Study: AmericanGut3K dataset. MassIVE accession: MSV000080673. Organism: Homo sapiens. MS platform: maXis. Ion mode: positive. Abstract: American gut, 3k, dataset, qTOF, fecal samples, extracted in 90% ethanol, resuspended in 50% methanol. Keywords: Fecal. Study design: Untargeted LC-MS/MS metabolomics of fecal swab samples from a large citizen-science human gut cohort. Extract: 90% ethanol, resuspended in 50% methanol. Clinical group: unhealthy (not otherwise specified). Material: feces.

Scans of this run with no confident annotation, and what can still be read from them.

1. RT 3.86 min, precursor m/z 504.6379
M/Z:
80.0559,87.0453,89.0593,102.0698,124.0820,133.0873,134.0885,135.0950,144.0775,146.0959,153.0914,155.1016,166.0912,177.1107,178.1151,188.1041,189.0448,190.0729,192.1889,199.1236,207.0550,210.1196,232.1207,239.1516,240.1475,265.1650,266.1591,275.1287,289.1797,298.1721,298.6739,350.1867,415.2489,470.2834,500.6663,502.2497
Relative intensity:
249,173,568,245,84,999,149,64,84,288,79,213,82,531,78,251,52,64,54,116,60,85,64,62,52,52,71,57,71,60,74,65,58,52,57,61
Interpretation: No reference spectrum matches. Formula: undetermined. Small ions: 153.0914 C9H13O2+, 146.0959 C10H12N+, 89.0593 C4H9O2+. Commonly read as 89.0593 (polyethylene glycol unit), though other structures fit.

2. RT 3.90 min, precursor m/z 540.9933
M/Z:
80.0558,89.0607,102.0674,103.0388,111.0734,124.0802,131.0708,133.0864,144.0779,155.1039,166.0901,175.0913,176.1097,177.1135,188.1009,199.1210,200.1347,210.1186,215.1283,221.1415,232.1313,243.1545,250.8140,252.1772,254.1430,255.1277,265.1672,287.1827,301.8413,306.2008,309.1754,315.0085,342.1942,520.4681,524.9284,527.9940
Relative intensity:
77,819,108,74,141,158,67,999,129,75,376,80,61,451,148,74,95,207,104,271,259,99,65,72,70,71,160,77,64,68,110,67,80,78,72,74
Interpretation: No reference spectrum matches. Formula: undetermined. Small ions: 131.0708 C6H11O3+, 103.0388 C4H7O3+.

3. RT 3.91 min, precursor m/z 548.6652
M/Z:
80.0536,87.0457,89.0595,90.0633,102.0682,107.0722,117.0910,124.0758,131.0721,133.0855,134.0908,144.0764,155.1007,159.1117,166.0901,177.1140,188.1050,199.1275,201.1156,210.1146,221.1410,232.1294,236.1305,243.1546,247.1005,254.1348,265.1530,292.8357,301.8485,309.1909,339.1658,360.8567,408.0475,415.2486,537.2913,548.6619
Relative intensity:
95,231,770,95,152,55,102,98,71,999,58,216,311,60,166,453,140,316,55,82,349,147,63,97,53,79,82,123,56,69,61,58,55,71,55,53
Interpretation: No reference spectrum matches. Formula: undetermined. Small ions: 124.0758 C7H10NO+, 89.0595 C4H9O2+. Commonly read as 89.0595 (polyethylene glycol unit), though other structures fit.

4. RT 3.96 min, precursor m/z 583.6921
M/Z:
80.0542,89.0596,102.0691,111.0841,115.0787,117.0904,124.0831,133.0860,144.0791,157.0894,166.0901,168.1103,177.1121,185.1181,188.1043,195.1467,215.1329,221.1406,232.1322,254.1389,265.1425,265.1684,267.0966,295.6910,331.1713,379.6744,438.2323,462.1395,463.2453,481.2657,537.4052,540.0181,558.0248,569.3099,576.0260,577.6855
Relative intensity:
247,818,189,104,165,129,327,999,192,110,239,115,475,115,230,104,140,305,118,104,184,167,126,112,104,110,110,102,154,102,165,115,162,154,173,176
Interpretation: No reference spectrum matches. Formula: undetermined. Small ions: 89.0596 C4H9O2+. Commonly read as 89.0596 (polyethylene glycol unit), though other structures fit.

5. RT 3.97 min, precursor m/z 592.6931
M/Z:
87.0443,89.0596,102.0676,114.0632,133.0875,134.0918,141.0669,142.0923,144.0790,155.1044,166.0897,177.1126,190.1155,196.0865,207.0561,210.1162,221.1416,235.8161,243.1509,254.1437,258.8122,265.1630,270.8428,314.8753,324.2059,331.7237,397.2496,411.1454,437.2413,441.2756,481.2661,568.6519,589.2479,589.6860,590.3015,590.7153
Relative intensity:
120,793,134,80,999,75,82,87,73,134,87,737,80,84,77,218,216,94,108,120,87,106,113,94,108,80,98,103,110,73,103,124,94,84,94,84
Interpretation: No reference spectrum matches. Formula: undetermined. Small ions: 89.0596 C4H9O2+, 87.0443 C4H7O2+. Commonly read as 89.0596 (polyethylene glycol unit), though other structures fit.

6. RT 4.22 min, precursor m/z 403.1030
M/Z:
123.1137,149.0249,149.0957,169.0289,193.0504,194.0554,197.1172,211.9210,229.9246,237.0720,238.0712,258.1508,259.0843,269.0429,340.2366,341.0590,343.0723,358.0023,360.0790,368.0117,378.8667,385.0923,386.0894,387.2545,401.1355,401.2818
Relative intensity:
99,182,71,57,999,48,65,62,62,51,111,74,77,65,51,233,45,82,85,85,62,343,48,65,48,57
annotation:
-,-,C10H13O+,-,C10H9O4+,-,-,-,-,-,-,-,-,C15H9O5+ (loss of C5H10O4),-,-,-,-,-,-,-,C20H17O8+ (loss of H2O),-,-,-,-
Interpretation: Ion formula probably C20H19O9+. (p = 0.63).
Ranked candidates for C20H18O9 [M+H]+: 0.17 O=C(O)c1ccc(C(=O)OCCOC(=O)c2ccc(C(=O)OCCO)cc2)cc1 | 0.10 O=C(O)c1ccccc1C(=O)OCCOCCOC(=O)c1ccccc1C(=O)O | 0.73 none of these

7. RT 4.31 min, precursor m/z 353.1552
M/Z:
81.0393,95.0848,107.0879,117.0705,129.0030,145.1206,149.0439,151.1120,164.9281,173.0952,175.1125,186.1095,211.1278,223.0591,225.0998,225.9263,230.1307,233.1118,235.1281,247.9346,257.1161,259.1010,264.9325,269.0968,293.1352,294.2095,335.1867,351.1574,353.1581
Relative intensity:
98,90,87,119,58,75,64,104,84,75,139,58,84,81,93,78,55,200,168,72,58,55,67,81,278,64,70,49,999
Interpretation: Ion formula probably C16H26NaO7+. A better scan would help confirm this.

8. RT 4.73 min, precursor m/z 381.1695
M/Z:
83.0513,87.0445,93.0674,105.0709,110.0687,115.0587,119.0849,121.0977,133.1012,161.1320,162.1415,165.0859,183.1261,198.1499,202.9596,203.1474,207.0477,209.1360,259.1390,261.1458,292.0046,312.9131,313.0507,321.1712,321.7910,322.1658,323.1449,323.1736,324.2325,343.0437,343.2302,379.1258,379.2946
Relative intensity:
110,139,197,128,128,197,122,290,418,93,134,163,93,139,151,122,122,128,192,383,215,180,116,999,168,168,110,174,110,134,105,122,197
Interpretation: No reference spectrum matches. Formula: undetermined. Small ions: 161.1320 C12H17+, 119.0849 C9H11+, 87.0445 C4H7O2+.

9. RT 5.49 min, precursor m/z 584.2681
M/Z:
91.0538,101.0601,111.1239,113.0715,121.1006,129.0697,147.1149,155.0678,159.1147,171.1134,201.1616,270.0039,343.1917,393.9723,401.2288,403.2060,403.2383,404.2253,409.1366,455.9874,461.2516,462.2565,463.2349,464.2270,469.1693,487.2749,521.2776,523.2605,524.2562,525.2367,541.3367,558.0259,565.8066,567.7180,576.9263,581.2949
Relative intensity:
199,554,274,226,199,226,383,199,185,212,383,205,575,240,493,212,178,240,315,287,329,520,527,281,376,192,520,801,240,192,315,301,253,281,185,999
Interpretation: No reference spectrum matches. Formula: undetermined. Small ions: 129.0697 C10H9+, 121.1006 C9H13+, 113.0715 C5H9N2O+, 101.0601 C5H9O2+, 91.0538 C7H7+. Commonly read as 91.0538 (benzyl or tropylium), though other structures fit.

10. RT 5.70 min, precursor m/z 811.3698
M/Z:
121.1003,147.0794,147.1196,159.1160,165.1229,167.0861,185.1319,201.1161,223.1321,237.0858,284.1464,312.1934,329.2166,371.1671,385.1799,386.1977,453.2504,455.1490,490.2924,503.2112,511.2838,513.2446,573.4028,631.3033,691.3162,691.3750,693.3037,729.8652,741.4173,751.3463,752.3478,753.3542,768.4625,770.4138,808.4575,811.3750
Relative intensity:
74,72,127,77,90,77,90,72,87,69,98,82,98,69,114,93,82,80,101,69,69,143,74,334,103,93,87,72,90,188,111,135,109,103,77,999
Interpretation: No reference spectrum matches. Formula: undetermined. Losses from the precursor: C2H4O2 to 751.3463, C6H12O6 to 631.3033. Small ions: 165.1229 C6H17N2O3+, 159.1160 C12H15+, 121.1003 C9H13+.

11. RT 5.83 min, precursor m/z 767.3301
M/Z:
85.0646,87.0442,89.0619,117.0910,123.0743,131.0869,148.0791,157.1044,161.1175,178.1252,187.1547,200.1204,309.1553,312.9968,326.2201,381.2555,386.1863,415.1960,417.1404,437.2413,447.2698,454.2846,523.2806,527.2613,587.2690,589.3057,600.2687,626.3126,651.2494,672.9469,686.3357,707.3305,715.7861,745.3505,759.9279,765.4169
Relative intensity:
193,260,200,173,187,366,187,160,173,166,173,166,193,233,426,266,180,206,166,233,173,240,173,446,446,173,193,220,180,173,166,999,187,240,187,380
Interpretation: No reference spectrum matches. Formula: undetermined. Losses from the precursor: C2H8NO4P to 626.3126, C6H12O6 to 587.2690. Small ions: 161.1175 C8H17O3+, 87.0442 C4H7O2+.

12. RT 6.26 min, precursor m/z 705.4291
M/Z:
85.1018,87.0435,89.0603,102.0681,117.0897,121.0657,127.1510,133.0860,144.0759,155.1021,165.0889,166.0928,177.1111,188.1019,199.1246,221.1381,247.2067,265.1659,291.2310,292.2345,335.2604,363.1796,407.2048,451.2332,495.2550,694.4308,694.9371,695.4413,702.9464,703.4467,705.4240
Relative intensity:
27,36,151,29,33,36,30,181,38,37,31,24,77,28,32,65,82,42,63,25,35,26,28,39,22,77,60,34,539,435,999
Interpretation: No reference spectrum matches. Formula: undetermined. Small ions: 144.0759 C5H10N3O2+, 89.0603 C4H9O2+, 87.0435 C4H7O2+. Commonly read as 89.0603 (polyethylene glycol unit), though other structures fit.

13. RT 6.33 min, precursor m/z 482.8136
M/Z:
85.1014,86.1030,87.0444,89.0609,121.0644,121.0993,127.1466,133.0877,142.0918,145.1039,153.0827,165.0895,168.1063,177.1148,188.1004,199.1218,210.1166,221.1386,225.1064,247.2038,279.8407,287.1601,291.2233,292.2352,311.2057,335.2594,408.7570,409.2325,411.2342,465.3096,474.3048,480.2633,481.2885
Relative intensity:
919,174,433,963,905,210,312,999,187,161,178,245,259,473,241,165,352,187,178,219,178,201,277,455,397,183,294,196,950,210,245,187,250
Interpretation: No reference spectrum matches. Formula: undetermined. Small ions: 87.0444 C4H7O2+, 85.1014 C6H13+.

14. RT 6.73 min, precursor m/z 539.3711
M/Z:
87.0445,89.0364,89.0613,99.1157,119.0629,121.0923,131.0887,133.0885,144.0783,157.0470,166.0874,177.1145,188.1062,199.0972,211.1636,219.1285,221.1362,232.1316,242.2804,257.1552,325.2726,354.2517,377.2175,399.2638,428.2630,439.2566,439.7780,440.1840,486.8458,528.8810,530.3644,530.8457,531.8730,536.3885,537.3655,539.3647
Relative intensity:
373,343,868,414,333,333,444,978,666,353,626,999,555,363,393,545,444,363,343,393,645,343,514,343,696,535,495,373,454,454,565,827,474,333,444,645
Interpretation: Ion formula probably C27H53O10+. What was isolated is the M+2 isotope of that ion.

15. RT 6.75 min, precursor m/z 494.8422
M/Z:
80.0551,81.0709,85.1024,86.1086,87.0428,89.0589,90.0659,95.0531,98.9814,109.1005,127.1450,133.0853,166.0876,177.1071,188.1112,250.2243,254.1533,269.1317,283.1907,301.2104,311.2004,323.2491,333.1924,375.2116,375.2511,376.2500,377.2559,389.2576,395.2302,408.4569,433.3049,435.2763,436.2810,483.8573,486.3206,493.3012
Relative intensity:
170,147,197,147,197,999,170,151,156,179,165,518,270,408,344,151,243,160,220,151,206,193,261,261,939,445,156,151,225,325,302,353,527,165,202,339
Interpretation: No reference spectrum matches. Formula: undetermined. Small ions: 109.1005 C8H13+, 89.0589 C4H9O2+. Commonly read as 89.0589 (polyethylene glycol unit), though other structures fit.

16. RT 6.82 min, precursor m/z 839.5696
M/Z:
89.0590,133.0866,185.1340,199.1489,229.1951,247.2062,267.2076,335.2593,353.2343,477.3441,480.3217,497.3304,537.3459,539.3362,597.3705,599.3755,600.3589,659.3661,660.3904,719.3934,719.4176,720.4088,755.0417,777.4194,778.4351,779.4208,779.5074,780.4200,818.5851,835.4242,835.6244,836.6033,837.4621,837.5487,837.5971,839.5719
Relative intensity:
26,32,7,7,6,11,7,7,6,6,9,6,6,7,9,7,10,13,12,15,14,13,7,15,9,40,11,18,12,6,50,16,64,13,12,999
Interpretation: Ion formula probably C41H84NaO15+. This ion alone may not settle the call.
